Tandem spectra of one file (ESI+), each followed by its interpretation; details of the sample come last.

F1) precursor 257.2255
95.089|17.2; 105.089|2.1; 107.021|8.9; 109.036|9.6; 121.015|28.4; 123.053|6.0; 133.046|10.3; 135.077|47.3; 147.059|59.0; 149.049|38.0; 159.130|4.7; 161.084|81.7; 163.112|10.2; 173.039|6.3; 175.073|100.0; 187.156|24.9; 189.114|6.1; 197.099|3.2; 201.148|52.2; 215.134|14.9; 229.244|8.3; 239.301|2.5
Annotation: Composition C19H29+; not identified further. This scan alone may not settle the call. Some main peaks are unassigned, so the spectrum may be mixed. tR 29.0 min.

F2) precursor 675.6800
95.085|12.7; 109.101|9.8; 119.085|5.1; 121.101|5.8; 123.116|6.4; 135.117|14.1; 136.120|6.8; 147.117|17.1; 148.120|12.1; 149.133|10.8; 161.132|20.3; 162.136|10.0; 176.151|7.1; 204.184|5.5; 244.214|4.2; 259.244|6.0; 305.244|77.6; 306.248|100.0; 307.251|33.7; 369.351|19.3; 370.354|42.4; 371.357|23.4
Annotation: By mass alone: 161.132 C12H17+, 149.133 C11H17+, 147.117 C11H15+, 135.117 C10H15+, 123.116 C9H15+, 121.101 C9H13+, 119.085 C9H11+, 109.101 C8H13+, 95.085 C7H11+. No formula scored well. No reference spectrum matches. tR 29.0 min.

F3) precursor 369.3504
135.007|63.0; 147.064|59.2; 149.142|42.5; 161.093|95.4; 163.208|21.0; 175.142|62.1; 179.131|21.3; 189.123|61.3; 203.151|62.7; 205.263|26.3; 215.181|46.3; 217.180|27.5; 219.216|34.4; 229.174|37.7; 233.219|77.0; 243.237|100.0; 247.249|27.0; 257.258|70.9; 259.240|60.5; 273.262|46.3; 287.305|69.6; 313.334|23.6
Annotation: Composition C27H45+; not identified further. This scan alone may not settle the call. Some main peaks are unassigned, so the spectrum may be mixed. tR 29.1 min.

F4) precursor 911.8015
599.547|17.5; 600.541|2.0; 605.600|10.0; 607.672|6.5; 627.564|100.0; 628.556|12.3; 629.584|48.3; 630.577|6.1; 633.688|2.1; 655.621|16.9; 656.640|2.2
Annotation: Composition C57H108NaO6+; not identified further. This scan alone may not settle the call. tR 29.2 min.

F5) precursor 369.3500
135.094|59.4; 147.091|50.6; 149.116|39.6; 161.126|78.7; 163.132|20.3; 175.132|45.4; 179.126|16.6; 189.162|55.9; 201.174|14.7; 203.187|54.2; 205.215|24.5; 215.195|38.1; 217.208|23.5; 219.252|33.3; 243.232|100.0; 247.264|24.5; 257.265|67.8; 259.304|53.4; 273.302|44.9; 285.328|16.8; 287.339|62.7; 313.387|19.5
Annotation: Best ion formula, uncertain: C27H45+. This scan alone may not settle the call. Some main peaks are unassigned, so the spectrum may be mixed. tR 29.3 min.

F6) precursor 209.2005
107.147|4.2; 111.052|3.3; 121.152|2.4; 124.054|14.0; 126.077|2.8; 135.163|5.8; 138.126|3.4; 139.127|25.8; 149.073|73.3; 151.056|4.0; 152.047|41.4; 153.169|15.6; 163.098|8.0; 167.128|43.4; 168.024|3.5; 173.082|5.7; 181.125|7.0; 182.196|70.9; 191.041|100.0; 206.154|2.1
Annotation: Composition C13H25N2+; not identified further. This scan alone may not settle the call. Some main peaks are unassigned, so the spectrum may be mixed. tR 29.3 min.

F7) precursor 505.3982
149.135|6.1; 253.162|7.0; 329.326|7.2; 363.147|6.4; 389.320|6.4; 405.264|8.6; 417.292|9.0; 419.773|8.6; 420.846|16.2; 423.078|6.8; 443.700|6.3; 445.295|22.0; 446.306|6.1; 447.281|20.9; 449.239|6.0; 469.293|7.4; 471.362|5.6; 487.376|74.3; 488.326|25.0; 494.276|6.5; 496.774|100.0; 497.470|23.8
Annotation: Best ion formula, uncertain: C30H53N2O4+. This scan alone may not settle the call. Some main peaks are unassigned, so the spectrum may be mixed. tR 29.4 min.

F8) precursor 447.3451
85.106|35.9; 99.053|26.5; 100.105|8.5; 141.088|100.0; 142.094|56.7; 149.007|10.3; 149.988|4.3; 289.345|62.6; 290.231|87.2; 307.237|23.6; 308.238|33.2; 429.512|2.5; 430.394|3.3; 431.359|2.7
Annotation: Composition C28H47O4+; not identified further. This scan alone may not settle the call. Some main peaks are unassigned, so the spectrum may be mixed. tR 29.4 min.

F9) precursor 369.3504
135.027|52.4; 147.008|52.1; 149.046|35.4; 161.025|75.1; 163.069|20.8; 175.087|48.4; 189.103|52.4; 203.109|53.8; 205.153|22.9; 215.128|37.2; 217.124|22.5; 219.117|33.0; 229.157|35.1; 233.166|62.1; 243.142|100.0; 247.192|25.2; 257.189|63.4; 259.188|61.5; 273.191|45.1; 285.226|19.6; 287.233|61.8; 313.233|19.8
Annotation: Composition C27H45+; not identified further. This scan alone may not settle the call. Some main peaks are unassigned, so the spectrum may be mixed. tR 29.4 min.

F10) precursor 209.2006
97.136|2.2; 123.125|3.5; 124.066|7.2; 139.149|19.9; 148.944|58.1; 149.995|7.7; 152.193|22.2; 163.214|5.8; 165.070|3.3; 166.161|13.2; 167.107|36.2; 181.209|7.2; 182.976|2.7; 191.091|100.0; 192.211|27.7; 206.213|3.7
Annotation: Composition C13H25N2+; not identified further. This scan alone may not settle the call. Some main peaks are unassigned, so the spectrum may be mixed. tR 29.5 min.

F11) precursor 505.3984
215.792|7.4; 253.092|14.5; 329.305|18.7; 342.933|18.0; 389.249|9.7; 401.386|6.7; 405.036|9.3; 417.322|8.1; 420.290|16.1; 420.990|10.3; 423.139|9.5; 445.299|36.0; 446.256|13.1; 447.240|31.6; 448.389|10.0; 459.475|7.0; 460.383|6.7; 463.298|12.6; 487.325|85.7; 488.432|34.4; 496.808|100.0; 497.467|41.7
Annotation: Best ion formula, uncertain: C30H53N2O4+. This scan alone may not settle the call. Some main peaks are unassigned, so the spectrum may be mixed. tR 29.6 min.

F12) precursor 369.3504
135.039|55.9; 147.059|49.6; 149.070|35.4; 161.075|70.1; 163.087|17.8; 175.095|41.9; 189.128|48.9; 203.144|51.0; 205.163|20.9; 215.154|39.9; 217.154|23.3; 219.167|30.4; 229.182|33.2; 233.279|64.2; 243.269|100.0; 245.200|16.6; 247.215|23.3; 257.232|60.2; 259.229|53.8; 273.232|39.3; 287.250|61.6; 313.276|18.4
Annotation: Best ion formula, uncertain: C27H45+. This scan alone may not settle the call. Some main peaks are unassigned, so the spectrum may be mixed. tR 29.6 min.

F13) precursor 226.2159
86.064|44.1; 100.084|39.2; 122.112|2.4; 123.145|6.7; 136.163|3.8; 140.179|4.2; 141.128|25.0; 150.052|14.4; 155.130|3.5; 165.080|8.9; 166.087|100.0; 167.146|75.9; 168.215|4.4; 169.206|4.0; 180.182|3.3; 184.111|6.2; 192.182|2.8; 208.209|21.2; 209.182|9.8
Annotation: Best ion formula, uncertain: C14H28NO+. Some main peaks are unassigned, so the spectrum may be mixed. tR 29.6 min.

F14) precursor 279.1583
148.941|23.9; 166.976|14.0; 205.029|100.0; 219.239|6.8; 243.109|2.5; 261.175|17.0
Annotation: Composition C16H23O4+; not identified further. This scan alone may not settle the call. Some main peaks are unassigned, so the spectrum may be mixed. tR 29.6 min.

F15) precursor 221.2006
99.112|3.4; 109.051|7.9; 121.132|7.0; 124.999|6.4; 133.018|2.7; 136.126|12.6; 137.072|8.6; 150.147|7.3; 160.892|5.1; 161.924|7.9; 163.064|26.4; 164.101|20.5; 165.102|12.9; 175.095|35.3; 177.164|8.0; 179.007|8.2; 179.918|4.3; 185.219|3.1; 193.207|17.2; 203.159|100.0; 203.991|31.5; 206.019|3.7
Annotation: Mass differences fit CO to 193.207. No formula scored well. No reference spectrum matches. tR 29.7 min.

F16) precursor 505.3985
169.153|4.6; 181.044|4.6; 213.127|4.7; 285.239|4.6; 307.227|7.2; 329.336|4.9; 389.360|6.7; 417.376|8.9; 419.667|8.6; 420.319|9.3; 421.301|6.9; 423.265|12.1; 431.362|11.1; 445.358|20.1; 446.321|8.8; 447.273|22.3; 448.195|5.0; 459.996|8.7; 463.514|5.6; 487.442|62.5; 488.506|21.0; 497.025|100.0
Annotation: Best ion formula, uncertain: C30H53N2O4+. This scan alone may not settle the call. Some main peaks are unassigned, so the spectrum may be mixed. tR 29.7 min.

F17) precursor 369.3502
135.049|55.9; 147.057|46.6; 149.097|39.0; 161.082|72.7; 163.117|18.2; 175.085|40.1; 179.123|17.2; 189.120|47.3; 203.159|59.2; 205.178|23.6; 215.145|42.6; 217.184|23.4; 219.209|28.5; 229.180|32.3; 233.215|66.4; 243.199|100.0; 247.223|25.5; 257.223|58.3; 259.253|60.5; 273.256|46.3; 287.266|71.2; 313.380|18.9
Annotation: Best ion formula, uncertain: C27H45+. This scan alone may not settle the call. Some main peaks are unassigned, so the spectrum may be mixed. tR 29.7 min.

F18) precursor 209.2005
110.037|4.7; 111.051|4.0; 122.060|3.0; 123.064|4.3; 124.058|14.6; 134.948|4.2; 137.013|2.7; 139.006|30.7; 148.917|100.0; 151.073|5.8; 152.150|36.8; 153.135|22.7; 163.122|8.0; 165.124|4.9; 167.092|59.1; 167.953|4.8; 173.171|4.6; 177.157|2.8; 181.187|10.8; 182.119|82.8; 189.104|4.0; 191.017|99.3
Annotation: Composition C13H25N2+; not identified further. This scan alone may not settle the call. Some main peaks are unassigned, so the spectrum may be mixed. tR 29.8 min.

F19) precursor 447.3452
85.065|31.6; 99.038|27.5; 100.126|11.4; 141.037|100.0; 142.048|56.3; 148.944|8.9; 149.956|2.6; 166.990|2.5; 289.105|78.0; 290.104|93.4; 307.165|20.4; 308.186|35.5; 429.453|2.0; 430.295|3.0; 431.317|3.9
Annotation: Best ion formula, uncertain: C28H47O4+. Some main peaks are unassigned, so the spectrum may be mixed. tR 29.8 min.

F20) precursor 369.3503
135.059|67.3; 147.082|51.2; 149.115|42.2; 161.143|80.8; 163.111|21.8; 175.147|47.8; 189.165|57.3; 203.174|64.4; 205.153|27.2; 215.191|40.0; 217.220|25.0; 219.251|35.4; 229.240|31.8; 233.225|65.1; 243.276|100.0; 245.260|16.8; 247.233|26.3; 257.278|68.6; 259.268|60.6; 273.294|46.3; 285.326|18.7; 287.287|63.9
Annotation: Best ion formula, uncertain: C27H45+. This scan alone may not settle the call. Some main peaks are unassigned, so the spectrum may be mixed. tR 29.9 min.

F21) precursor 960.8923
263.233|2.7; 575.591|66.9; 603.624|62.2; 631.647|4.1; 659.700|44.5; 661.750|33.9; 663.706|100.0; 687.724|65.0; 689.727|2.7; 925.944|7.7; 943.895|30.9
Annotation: Composition C61H118NO6+; not identified further. This scan alone may not settle the call. tR 29.9 min.

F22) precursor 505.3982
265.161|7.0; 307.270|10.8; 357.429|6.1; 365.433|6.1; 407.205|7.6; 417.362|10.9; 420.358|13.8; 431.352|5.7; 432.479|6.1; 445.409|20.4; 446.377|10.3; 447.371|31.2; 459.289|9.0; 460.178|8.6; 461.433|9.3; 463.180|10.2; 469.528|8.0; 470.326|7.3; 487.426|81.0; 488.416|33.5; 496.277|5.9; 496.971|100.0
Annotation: Best ion formula, uncertain: C30H53N2O4+. This scan alone may not settle the call. Some main peaks are unassigned, so the spectrum may be mixed. tR 30.0 min.

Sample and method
Species: Homo sapiens
Instrument: LTQ Velos ETD
Study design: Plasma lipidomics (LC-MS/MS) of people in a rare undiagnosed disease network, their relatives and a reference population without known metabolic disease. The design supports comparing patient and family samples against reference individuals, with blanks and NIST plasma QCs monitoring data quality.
Material: blood plasma
Method: LC-MS/MS lipidomics positive mode
Clinical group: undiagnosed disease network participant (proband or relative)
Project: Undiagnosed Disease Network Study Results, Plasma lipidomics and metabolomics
